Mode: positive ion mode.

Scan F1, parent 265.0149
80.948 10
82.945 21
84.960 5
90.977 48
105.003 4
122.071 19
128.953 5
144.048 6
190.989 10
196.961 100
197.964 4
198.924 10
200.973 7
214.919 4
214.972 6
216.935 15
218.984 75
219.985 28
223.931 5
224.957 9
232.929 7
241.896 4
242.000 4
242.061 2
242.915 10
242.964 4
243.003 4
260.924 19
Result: Likely inorganic or metal-containing ion. Retention 0.6 min.

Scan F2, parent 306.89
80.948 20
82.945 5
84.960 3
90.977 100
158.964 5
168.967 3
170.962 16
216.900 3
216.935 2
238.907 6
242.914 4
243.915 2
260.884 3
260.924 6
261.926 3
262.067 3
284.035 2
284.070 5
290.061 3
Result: Likely inorganic or metal-containing ion. Retention 0.6 min.

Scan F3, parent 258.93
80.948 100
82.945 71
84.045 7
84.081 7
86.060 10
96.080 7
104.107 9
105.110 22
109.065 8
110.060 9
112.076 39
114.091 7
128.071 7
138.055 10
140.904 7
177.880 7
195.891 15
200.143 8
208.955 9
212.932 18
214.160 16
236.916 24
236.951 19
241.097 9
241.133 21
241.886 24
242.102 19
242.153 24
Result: No annotation. Retention 0.6 min.

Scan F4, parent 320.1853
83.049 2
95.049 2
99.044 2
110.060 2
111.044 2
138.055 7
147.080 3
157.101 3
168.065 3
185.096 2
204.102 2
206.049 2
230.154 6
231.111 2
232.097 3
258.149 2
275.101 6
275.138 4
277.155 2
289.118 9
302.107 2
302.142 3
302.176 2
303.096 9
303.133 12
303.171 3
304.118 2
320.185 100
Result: By mass alone: 157.101 C12H13+. Retention 0.7 min.

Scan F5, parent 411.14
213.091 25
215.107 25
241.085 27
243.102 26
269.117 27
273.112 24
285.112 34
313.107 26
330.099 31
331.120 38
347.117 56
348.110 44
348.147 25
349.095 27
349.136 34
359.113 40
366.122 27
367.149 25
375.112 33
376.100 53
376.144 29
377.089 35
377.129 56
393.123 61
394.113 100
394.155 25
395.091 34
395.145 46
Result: No confident match or formula. Retention 0.7 min.

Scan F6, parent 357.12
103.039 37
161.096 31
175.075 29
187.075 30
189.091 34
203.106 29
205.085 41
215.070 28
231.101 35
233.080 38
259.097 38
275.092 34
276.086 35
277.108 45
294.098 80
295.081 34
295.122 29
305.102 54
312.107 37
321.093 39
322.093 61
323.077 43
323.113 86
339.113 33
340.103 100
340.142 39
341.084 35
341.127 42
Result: Likely calcium adduct ion: CaC13H23N3O6+. Retention 0.7 min.

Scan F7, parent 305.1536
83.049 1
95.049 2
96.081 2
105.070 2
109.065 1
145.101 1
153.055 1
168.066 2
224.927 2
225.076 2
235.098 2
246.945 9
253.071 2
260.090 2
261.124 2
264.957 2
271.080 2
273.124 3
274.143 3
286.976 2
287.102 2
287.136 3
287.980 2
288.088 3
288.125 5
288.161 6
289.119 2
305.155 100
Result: By mass alone: 145.101 C11H13+, 105.070 C8H9+, 96.081 C6H10N+. Retention 0.7 min.

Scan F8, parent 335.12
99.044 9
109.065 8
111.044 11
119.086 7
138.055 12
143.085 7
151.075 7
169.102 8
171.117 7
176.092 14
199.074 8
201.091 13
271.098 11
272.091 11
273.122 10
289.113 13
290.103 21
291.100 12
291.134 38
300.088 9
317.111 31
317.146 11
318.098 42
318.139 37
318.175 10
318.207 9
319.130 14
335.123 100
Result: By mass alone: 171.117 C13H15+, 169.102 C13H13+, 143.085 C11H11+, 119.086 C9H11+. Retention 0.7 min.

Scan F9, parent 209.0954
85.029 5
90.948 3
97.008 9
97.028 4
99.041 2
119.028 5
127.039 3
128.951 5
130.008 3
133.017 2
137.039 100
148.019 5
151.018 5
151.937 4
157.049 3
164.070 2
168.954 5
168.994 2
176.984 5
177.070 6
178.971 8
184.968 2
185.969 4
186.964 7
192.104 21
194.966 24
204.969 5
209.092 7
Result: Not annotated. Retention 0.8 min.

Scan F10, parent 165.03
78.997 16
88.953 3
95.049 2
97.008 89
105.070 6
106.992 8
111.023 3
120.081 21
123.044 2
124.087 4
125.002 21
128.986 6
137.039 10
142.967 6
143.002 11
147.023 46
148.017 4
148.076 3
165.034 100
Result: No confident match or formula. Retention 0.9 min.

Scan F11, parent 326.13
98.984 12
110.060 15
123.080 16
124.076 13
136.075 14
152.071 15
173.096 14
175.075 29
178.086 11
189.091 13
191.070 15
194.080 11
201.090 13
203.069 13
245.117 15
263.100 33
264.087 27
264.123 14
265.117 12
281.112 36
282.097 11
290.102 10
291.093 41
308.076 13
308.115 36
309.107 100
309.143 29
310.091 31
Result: No confident match or formula. Retention 1.0 min.

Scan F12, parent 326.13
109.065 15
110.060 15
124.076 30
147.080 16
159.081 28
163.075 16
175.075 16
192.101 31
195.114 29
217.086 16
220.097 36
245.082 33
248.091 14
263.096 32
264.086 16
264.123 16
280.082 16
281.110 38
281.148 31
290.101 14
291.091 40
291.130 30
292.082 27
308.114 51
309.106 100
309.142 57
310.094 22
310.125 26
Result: Likely calcium adduct ion: CaC11H28NO5S+. Retention 1.9 min.

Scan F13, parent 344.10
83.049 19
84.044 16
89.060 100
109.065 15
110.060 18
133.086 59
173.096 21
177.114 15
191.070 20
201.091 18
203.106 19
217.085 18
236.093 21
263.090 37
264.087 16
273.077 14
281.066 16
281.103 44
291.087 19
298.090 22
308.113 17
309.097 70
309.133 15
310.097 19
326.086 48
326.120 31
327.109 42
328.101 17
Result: By mass alone: 89.060 C4H9O2+, 84.044 C4H6NO+. Retention 2.0 min.

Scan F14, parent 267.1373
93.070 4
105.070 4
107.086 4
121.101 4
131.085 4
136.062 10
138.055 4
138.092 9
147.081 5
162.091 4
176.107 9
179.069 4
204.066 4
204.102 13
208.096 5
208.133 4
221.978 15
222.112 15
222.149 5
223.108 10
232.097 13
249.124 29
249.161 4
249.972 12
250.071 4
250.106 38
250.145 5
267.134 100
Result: By mass alone: 131.085 C10H11+, 121.101 C9H13+, 107.086 C8H11+, 105.070 C8H9+, 93.070 C7H9+. Retention 2.1 min.

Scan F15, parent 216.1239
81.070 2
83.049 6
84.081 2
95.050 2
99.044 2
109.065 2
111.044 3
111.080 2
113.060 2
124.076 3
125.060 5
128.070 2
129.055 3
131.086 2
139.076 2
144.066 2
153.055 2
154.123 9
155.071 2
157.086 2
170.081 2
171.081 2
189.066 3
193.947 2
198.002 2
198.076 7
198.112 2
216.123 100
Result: By mass alone: 144.066 C6H10NO3+, 84.081 C5H10N+, 81.070 C6H9+. Retention 2.2 min.

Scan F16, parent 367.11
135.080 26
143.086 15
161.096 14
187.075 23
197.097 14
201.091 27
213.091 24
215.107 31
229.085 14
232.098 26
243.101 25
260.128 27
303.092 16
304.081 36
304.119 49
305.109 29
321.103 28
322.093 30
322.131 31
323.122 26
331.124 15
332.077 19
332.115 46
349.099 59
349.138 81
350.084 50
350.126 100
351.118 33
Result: By mass alone: 143.086 C11H11+. Retention 2.3 min.

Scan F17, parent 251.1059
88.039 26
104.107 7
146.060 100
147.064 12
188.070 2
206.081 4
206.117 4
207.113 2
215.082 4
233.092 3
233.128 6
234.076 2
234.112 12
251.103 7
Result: By mass alone: 104.107 C5H14NO+, 88.039 C3H6NO2+. Retention 2.4 min.

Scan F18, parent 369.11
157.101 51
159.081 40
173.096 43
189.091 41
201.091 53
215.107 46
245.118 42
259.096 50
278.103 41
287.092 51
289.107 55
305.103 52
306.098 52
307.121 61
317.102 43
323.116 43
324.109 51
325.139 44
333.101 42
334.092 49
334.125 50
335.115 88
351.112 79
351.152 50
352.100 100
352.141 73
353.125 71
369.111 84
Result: Likely metal adduct ion. Retention 2.9 min.

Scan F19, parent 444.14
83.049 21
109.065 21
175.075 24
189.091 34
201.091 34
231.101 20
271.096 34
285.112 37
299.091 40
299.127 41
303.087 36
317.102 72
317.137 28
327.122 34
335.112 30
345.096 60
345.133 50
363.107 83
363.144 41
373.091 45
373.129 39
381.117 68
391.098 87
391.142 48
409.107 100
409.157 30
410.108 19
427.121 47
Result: Likely metal adduct ion. Retention 3.0 min.

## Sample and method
Source given for the study: environmental samples
MS platform: Q Exactive
Preparation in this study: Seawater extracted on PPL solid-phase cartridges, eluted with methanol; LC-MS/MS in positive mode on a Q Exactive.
Extract: PPL solid-phase extraction
Material: seawater dissolved organic matter
Method: positive mode
Project: Marine DOM Hawaii K-Bay Survey
Keywords: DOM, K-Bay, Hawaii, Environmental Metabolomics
